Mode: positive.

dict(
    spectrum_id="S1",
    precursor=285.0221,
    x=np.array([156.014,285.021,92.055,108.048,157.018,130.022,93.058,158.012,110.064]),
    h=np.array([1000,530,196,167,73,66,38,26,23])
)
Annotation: Likely Sulfachloropyridazine, Nc1ccc(S(=O)(=O)Nc2ccc(Cl)nn2)cc1 (C10H9ClN4O2S, [M+H]+). Some main peaks are unassigned, so the spectrum may be mixed. RT = 2.5 min

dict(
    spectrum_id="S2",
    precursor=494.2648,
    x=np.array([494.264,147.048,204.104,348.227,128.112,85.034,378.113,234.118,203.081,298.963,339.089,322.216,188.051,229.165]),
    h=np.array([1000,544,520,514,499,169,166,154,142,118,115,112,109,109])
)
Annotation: Best ion formula, uncertain: C28H36N3O5+. A better scan would help confirm this. RT = 2.9 min

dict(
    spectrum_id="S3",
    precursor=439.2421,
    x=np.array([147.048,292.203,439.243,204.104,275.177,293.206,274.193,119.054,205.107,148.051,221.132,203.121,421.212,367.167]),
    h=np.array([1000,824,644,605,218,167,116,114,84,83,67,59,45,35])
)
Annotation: The ion is C25H32N3O4+. What was isolated is the M+1 isotope of that ion. Confidence 0.92. RT = 2.8 min

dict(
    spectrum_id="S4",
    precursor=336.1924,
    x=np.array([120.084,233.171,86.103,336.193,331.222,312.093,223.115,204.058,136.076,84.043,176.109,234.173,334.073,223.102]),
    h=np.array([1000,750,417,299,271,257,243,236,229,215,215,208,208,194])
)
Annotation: Best ion formula, uncertain: C17H26N3O4+. A better scan would help confirm this. Some main peaks are unassigned, so the spectrum may be mixed. RT = 2.8 min

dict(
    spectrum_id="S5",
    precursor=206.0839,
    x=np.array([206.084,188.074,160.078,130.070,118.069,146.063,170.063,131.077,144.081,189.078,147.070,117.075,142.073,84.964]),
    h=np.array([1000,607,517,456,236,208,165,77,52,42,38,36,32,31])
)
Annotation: Best ion formula, uncertain: C8H16NO3S+. A better scan would help confirm this. Confidence 0.70. RT = 2.5 min.
Assigned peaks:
- 117.075: C6H13S+
- 118.069: C5H12NS+
- 130.070: C6H12NS+
- 146.063: C6H12NOS+
- 170.063: C8H12NOS+
- 188.074: C8H14NO2S+
- 206.084: C8H16NO3S+ precursor

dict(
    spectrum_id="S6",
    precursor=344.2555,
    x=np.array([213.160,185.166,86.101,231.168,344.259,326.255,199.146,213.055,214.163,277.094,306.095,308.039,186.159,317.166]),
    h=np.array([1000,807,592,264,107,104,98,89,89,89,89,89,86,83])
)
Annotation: Best ion formula, uncertain: C17H34N3O4+. Confidence 0.52. RT = 2.8 min.
Assigned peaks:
- 185.166: C10H21N2O+
- 199.146: C10H19N2O2+
- 213.160: C11H21N2O2+
- 344.259: C17H34N3O4+ precursor
Ranked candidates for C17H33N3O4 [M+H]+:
- Ile-Val-Ile, CCC(C)C(N)C(=O)NC(C(=O)NC(C(=O)O)C(C)CC)C(C)C (16%)
- Leu-Val-Ile, CCC(C)C(NC(=O)C(NC(=O)C(N)CC(C)C)C(C)C)C(=O)O (4%)
- Ile-Val-Leu, CCC(C)C(N)C(=O)NC(C(=O)NC(CC(C)C)C(=O)O)C(C)C (4%)
- Val-Ile-Ile, CCC(C)C(NC(=O)C(NC(=O)C(N)C(C)C)C(C)CC)C(=O)O (3%)
- Leu-Val-Leu, CC(C)CC(N)C(=O)NC(C(=O)NC(CC(C)C)C(=O)O)C(C)C (3%)
- none of these (70%)

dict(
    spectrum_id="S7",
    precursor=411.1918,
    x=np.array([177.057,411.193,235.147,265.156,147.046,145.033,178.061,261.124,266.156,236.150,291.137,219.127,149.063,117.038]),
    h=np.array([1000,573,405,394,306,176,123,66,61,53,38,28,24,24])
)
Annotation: Likely COc1cc(C=CC(=O)NCCCCNC(=O)C=Cc2ccc(O)cc2)ccc1O (C23H26N2O5, [M+H]+). Likely class: Cinnamic acids and derivatives. Confidence 0.72. RT = 3.4 min.
Assigned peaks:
- 147.046: C9H7O2+ coumaroyl acylium
- 177.057: C10H9O3+ feruloyl acylium
- 235.147: C13H19N2O2+ from *NCCCCNC(=O)C=Cc1ccc(O)cc1
- 261.124: C14H17N2O3+
- 265.156: C14H21N2O3+
- 266.156: C18H20NO+
- 411.193: C23H27N2O5+ precursor
Ranked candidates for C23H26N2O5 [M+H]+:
- COc1cc(C=CC(=O)NCCCCNC(=O)C=Cc2ccc(O)cc2)ccc1O (72%)
- Coumaroyl feruloylputrescine, COc1cc(C=CC(=O)N(CCCCN)C(=O)C=Cc2ccc(O)cc2)ccc1O (4%)
- none of these (24%)

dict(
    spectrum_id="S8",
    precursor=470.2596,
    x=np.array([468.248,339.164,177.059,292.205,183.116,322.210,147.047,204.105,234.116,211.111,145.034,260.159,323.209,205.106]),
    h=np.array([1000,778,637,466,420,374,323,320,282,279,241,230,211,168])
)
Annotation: Best ion formula, uncertain: C21H36N5O7+. A better scan would help confirm this. Confidence 0.78. RT = 2.8 min.
Assigned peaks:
- 183.116: C14H15+
- 234.116: C13H16NO3+
- 292.205: C16H26N3O2+
- 322.210: C12H28N5O5+

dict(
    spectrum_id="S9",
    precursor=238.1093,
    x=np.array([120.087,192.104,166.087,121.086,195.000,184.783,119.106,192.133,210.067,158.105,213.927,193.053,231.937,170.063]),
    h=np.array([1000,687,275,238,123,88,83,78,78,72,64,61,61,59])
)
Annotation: The ion is C12H16NO4+. A better scan would help confirm this. RT = 2.6 min

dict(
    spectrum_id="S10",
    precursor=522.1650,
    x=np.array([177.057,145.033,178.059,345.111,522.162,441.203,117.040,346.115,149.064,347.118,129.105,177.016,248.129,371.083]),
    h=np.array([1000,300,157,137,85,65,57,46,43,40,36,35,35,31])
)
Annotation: Best ion formula, uncertain: C24H29N2O9S+. What was isolated is the M+1 isotope of that ion. Confidence 0.56. RT = 3.0 min

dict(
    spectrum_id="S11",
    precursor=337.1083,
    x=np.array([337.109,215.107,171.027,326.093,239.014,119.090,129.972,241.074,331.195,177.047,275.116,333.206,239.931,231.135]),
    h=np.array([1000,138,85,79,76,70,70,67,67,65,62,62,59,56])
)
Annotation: Best ion formula, uncertain: C18H18NaO5+. This ion alone may not settle the call. RT = 3.6 min

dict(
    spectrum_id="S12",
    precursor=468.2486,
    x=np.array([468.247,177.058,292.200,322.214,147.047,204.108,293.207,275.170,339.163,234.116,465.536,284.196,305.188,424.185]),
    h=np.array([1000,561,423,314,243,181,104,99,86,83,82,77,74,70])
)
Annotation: Tentatively COc1cc(C=CC(=O)NCCCCNCCCNC(=O)C=Cc2ccc(O)cc2)ccc1O or a related isomer (C26H33N3O5, [M+H]+). RT = 2.7 min

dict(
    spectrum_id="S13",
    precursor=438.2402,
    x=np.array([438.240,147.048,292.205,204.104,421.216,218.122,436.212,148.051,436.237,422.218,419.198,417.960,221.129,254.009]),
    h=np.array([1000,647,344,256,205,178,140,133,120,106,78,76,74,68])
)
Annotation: The ion is C25H32N3O4+. RT = 2.9 min

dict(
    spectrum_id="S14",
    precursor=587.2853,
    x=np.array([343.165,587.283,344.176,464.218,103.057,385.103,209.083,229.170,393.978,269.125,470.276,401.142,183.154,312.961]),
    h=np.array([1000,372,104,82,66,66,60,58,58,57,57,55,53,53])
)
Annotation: Likely formula C33H38N4O6 ([M+H]+, ion C33H39N4O6+). Likely class: Tetrapyrroles and derivatives. A better scan would help confirm this. Confidence 0.92. RT = 3.5 min.
Assigned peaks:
- 229.170: C15H21N2+
- 269.125: C11H17N4O4+
- 344.176: C22H22N3O+
- 401.142: C25H21O5+
- 464.218: C26H30N3O5+
- 470.276: C31H36NO3+
- 587.283: C33H39N4O6+ precursor
Ranked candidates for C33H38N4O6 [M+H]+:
- C=CC1=C(C)C(Cc2[nH]c(C=C3N=C(CC4NC(=O)C(C)=C4C=C)C(C)=C3CCC(=O)O)c(CCC(=O)O)c2C)NC1=O (in silico) (12%)
- none of these (88%)

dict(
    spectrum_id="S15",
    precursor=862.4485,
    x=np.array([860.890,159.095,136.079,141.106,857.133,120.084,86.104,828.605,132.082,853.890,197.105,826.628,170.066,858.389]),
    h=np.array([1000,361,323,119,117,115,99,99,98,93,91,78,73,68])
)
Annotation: Best ion formula, uncertain: C48H60N7O8+. RT = 3.3 min

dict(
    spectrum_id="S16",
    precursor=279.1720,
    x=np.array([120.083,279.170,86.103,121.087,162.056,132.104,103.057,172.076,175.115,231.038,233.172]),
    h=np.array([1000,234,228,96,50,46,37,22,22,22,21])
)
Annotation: Likely formula C15H22N2O3 ([M+H]+, ion C15H23N2O3+). Some main peaks are unassigned, so the spectrum may be mixed. RT = 2.5 min

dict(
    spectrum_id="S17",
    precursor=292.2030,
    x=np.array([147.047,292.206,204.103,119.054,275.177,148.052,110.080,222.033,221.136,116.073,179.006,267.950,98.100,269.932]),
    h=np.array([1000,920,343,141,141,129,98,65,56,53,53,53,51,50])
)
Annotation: Best ion formula, uncertain: C16H26N3O2+. A better scan would help confirm this. RT = 2.8 min

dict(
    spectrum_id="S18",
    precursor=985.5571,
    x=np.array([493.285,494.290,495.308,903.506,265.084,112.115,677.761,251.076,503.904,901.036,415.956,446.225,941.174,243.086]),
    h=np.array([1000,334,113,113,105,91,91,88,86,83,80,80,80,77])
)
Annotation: Likely formula C28H36N4O4 ([2M+H]+, ion C56H73N8O8+). This ion alone may not settle the call. Confidence 0.76. RT = 2.5 min.
Assigned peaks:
- 903.506: C52H67N6O8+

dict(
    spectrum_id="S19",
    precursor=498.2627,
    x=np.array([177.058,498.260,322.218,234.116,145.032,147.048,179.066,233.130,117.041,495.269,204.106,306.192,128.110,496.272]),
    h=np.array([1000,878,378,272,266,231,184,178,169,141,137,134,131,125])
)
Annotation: [M+H]+ of C27H35N3O6; probably Di-feruloyl-spermidine, COc1cc(C=CC(=O)NCCCCNCCCNC(=O)C=Cc2ccc(O)c(OC)c2)ccc1O or a near isomer. Confidence 0.76. RT = 2.9 min.
Assigned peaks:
- 179.066: C5H11N2O5+
- 233.130: C13H17N2O2+
- 306.192: C14H28NO6+
- 322.218: C22H28NO+
- 498.260: C27H36N3O6+ precursor
Ranked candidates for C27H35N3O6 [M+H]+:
- Di-feruloyl-spermidine, COc1cc(C=CC(=O)NCCCCNCCCNC(=O)C=Cc2ccc(O)c(OC)c2)ccc1O (46%)
- COc1cc(C=CC(=O)NCCCCN(CCCN)C(=O)C=Cc2ccc(O)c(OC)c2)ccc1O (5%)
- COc1cc(C=CC(=O)NCCCN(CCCCN)C(=O)C=Cc2ccc(O)c(OC)c2)ccc1O (4%)
- COc1cc(C=CC(=O)N(CCCCNCCCN)C(=O)C=Cc2ccc(O)c(OC)c2)ccc1O (3%)
- none of these (42%)

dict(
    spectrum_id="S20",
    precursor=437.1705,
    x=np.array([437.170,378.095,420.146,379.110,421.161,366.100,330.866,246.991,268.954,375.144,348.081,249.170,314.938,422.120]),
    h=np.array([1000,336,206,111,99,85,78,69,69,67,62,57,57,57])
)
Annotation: Best ion formula, uncertain: C24H25N2O6+. A better scan would help confirm this. RT = 3.2 min

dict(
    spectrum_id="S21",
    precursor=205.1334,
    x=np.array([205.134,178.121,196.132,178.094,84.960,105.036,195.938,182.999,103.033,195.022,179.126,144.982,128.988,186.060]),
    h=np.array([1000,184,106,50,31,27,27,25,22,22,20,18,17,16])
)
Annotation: Best ion formula, uncertain: C10H18N2NaO+. A better scan would help confirm this. RT = 3.0 min

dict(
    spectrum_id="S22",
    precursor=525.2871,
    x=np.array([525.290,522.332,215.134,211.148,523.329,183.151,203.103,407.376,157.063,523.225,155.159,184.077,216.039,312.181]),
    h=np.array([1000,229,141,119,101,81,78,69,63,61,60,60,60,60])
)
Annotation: The ion is C22H46NaO12+. This ion alone may not settle the call. RT = 2.7 min

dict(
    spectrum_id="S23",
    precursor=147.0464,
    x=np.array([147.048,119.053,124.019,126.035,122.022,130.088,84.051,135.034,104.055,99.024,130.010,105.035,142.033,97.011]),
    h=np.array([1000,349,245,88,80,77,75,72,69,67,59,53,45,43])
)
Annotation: Best ion formula, uncertain: C6H11O2S+. A better scan would help confirm this. RT = 2.8 min

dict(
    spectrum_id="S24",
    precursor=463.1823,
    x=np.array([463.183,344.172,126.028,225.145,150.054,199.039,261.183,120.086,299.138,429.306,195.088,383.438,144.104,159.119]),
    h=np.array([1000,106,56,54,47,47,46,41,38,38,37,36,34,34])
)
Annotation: Best ion formula, uncertain: C24H28N2NaO6+. A better scan would help confirm this. RT = 3.3 min

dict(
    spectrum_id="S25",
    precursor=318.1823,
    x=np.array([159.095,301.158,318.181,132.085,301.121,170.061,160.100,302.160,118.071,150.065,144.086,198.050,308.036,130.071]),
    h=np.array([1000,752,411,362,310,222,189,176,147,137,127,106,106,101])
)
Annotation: Likely formula C17H23N3O3 ([M+H]+, ion C17H24N3O3+). Some main peaks are unassigned, so the spectrum may be mixed. RT = 2.8 min

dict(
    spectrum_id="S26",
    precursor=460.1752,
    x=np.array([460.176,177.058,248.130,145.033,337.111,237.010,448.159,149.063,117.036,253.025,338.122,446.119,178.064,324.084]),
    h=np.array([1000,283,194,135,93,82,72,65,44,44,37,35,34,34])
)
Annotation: Best ion formula, uncertain: C27H26NO6+. Confidence 0.53. RT = 3.5 min.
Assigned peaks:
- 117.036: C8H5O+
- 248.130: C14H18NO3+
- 337.111: C20H17O5+
- 338.122: C23H16NO2+
- 460.176: C27H26NO6+ precursor

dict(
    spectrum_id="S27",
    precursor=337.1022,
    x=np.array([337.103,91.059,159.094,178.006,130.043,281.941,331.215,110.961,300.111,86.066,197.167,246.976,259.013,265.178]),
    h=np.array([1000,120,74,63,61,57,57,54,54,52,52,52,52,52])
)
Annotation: Best ion formula, uncertain: C18H18NaO5+. This ion alone may not settle the call. RT = 3.5 min

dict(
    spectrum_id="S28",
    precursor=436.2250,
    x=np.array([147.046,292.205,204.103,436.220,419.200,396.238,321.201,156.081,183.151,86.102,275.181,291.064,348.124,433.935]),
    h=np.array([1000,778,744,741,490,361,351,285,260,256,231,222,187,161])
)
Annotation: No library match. Tentative formulas, best first: C22H34N3O4S+ (76% of fragment height); C20H35N3NaO4S+ (81% of fragment height). Precursor loses NH3 to 419.200. RT = 2.8 min

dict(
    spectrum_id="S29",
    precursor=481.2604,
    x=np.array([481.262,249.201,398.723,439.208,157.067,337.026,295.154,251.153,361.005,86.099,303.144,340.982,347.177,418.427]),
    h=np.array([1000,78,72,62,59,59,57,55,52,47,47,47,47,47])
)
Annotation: The ion is C20H42NaO11+. This ion alone may not settle the call. RT = 2.6 min

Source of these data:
Source: Homo sapiens
Acquired on: impact
Sample metadata: time: day 2; extract: ethanol-water (9:1); clinical group: healthy; method: C18 reverse phase, ESI positive, Maxis Impact HD; material: feces
Title: Malawi Legume Study
